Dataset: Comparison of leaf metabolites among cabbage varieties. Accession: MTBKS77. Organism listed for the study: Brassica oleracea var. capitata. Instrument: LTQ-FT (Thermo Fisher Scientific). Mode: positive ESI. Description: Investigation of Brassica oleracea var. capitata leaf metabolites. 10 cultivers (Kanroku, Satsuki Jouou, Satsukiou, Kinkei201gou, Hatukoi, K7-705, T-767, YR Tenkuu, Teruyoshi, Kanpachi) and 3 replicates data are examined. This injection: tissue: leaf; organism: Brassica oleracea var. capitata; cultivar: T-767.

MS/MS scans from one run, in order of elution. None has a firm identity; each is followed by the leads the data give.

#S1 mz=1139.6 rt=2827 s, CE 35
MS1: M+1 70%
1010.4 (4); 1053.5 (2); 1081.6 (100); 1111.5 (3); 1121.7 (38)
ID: [M+K]+ of C60H92N8O11; probably Aureobasidin A, CCC(C)C1NC(=O)C2CCCN2C(=O)C(Cc2ccccc2)N(C)C(=O)C(Cc2ccccc2)NC(=O)C(C(C)C)N(C)C(=O)C(C(C)CC)OC(=O)C(C(C)(C)O)N(C)C(=O)C(CC(C)C)NC(=O)C(C(C)C)N(C)C1=O or a near isomer. This ion alone may not settle the call. (p = 0.83)

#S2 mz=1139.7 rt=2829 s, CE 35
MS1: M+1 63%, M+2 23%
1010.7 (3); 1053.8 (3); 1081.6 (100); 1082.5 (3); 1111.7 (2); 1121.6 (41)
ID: [M+K]+ of C60H92N8O11; a weak lead is Aureobasidin A, CCC(C)C1NC(=O)C2CCCN2C(=O)C(Cc2ccccc2)N(C)C(=O)C(Cc2ccccc2)NC(=O)C(C(C)C)N(C)C(=O)C(C(C)CC)OC(=O)C(C(C)(C)O)N(C)C(=O)C(CC(C)C)NC(=O)C(C(C)C)N(C)C1=O or something close to it. This ion alone may not settle the call. (p = 0.66)

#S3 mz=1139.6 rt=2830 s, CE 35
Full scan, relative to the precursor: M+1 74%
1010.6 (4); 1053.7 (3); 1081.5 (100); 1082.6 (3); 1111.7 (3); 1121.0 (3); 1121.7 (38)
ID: Tentative composition C60H92KN8O11+. This ion alone may not settle the call.

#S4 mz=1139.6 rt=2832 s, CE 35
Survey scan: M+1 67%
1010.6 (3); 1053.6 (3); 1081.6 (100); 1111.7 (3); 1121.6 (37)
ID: [M+K]+ of C60H92N8O11; a weak lead is Aureobasidin A, CCC(C)C1NC(=O)C2CCCN2C(=O)C(Cc2ccccc2)N(C)C(=O)C(Cc2ccccc2)NC(=O)C(C(C)C)N(C)C(=O)C(C(C)CC)OC(=O)C(C(C)(C)O)N(C)C(=O)C(CC(C)C)NC(=O)C(C(C)C)N(C)C1=O or something close to it. This ion alone may not settle the call. (p = 0.51)

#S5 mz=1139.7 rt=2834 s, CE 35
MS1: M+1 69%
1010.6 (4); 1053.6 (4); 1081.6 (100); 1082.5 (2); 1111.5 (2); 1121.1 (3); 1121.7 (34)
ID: [M+K]+ of C60H92N8O11; probably Aureobasidin A, CCC(C)C1NC(=O)C2CCCN2C(=O)C(Cc2ccccc2)N(C)C(=O)C(Cc2ccccc2)NC(=O)C(C(C)C)N(C)C(=O)C(C(C)CC)OC(=O)C(C(C)(C)O)N(C)C(=O)C(CC(C)C)NC(=O)C(C(C)C)N(C)C1=O or a near isomer. This ion alone may not settle the call. (p = 0.79)

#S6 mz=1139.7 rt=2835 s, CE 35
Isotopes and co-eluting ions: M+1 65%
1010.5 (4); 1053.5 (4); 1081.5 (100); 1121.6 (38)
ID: Tentative composition C60H92KN8O11+. This ion alone may not settle the call.

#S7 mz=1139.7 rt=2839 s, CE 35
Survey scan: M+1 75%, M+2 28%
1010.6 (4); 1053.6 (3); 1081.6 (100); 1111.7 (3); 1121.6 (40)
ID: Tentative composition C60H92KN8O11+. This ion alone may not settle the call.

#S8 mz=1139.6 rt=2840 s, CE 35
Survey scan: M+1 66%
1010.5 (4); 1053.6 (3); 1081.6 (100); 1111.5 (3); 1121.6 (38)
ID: [M+K]+ of C60H92N8O11; a weak lead is Aureobasidin A, CCC(C)C1NC(=O)C2CCCN2C(=O)C(Cc2ccccc2)N(C)C(=O)C(Cc2ccccc2)NC(=O)C(C(C)C)N(C)C(=O)C(C(C)CC)OC(=O)C(C(C)(C)O)N(C)C(=O)C(CC(C)C)NC(=O)C(C(C)C)N(C)C1=O or something close to it. This ion alone may not settle the call. (p = 0.50)

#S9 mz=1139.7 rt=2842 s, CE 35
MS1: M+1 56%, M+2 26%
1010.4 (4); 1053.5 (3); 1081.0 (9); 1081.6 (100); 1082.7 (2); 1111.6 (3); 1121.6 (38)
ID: [M+K]+ of C60H92N8O11; probably Aureobasidin A, CCC(C)C1NC(=O)C2CCCN2C(=O)C(Cc2ccccc2)N(C)C(=O)C(Cc2ccccc2)NC(=O)C(C(C)C)N(C)C(=O)C(C(C)CC)OC(=O)C(C(C)(C)O)N(C)C(=O)C(CC(C)C)NC(=O)C(C(C)C)N(C)C1=O or a near isomer. This ion alone may not settle the call. (p = 0.81)

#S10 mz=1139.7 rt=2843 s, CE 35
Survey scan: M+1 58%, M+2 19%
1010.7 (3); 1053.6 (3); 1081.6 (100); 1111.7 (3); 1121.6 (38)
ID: [M+K]+ of C60H92N8O11; a weak lead is Aureobasidin A, CCC(C)C1NC(=O)C2CCCN2C(=O)C(Cc2ccccc2)N(C)C(=O)C(Cc2ccccc2)NC(=O)C(C(C)C)N(C)C(=O)C(C(C)CC)OC(=O)C(C(C)(C)O)N(C)C(=O)C(CC(C)C)NC(=O)C(C(C)C)N(C)C1=O or something close to it. This ion alone may not settle the call. (p = 0.51)

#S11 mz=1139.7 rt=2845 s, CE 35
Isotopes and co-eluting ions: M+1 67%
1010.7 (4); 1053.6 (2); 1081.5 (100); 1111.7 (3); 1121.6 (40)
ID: Composition C60H92KN8O11+; not identified further. This ion alone may not settle the call.

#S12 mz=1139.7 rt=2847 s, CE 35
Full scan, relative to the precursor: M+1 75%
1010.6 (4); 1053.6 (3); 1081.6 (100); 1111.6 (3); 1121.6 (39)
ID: [M+K]+ of C60H92N8O11; probably Aureobasidin A, CCC(C)C1NC(=O)C2CCCN2C(=O)C(Cc2ccccc2)N(C)C(=O)C(Cc2ccccc2)NC(=O)C(C(C)C)N(C)C(=O)C(C(C)CC)OC(=O)C(C(C)(C)O)N(C)C(=O)C(CC(C)C)NC(=O)C(C(C)C)N(C)C1=O or a near isomer. This ion alone may not settle the call. (p = 0.89)

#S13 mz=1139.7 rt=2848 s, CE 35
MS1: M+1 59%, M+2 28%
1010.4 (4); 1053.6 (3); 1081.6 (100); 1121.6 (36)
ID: [M+K]+ of C60H92N8O11; probably Aureobasidin A, CCC(C)C1NC(=O)C2CCCN2C(=O)C(Cc2ccccc2)N(C)C(=O)C(Cc2ccccc2)NC(=O)C(C(C)C)N(C)C(=O)C(C(C)CC)OC(=O)C(C(C)(C)O)N(C)C(=O)C(CC(C)C)NC(=O)C(C(C)C)N(C)C1=O or a near isomer. This ion alone may not settle the call. (p = 0.85)

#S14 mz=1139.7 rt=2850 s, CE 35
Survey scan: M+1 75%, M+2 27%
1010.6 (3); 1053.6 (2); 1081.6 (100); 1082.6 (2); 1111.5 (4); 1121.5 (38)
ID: [M+K]+ of C60H92N8O11; probably Aureobasidin A, CCC(C)C1NC(=O)C2CCCN2C(=O)C(Cc2ccccc2)N(C)C(=O)C(Cc2ccccc2)NC(=O)C(C(C)C)N(C)C(=O)C(C(C)CC)OC(=O)C(C(C)(C)O)N(C)C(=O)C(CC(C)C)NC(=O)C(C(C)C)N(C)C1=O or a near isomer. This ion alone may not settle the call. (p = 0.83)

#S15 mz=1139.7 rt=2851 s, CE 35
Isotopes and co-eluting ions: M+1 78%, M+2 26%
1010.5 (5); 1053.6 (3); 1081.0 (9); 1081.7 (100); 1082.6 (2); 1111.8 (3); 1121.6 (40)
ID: [M+K]+ of C60H92N8O11; probably Aureobasidin A, CCC(C)C1NC(=O)C2CCCN2C(=O)C(Cc2ccccc2)N(C)C(=O)C(Cc2ccccc2)NC(=O)C(C(C)C)N(C)C(=O)C(C(C)CC)OC(=O)C(C(C)(C)O)N(C)C(=O)C(CC(C)C)NC(=O)C(C(C)C)N(C)C1=O or a near isomer. This ion alone may not settle the call. (p = 0.76)
